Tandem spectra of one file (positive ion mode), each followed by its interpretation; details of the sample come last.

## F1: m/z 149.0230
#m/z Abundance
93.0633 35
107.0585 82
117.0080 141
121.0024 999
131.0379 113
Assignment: Ion formula probably C8H5O3+. This scan alone may not settle the call. Much of the strong signal is not assigned to this ion. Retention 29 s.

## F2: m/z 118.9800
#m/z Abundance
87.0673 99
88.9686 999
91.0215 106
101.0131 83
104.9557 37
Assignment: Reads as inorganic or metal-containing ion. This scan alone may not settle the call. Retention 31 s.

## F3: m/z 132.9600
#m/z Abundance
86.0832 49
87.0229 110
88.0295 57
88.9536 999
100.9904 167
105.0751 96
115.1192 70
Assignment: Reads as inorganic or metal-containing ion. This scan alone may not settle the call. Retention 31 s.

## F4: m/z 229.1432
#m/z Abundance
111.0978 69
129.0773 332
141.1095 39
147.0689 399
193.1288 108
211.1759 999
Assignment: Composition C12H21O4+; not identified further. This scan alone may not settle the call. Much of the strong signal is not assigned to this ion. Retention 30 s.

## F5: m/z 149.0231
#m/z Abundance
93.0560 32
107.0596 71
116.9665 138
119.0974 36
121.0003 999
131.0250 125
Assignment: Ion formula probably C8H5O3+. This scan alone may not settle the call. Much of the strong signal is not assigned to this ion. Retention 30 s.

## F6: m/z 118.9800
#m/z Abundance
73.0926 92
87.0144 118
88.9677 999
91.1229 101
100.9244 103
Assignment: Reads as inorganic or metal-containing ion. This scan alone may not settle the call. Retention 30 s.

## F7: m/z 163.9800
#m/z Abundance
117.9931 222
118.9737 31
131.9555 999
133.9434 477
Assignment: Reads as inorganic or metal-containing ion. Retention 31 s.

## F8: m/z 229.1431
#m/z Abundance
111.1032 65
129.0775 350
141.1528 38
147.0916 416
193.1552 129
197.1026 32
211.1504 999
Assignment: Composition C12H21O4+; not identified further. This scan alone may not settle the call. Much of the strong signal is not assigned to this ion. Retention 31 s.

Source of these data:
Source: Homo sapiens
Mass spectrometer: LTQ Orbitrap Velos (Thermo Scientific)
This injection: material: maternal plasma
Dataset: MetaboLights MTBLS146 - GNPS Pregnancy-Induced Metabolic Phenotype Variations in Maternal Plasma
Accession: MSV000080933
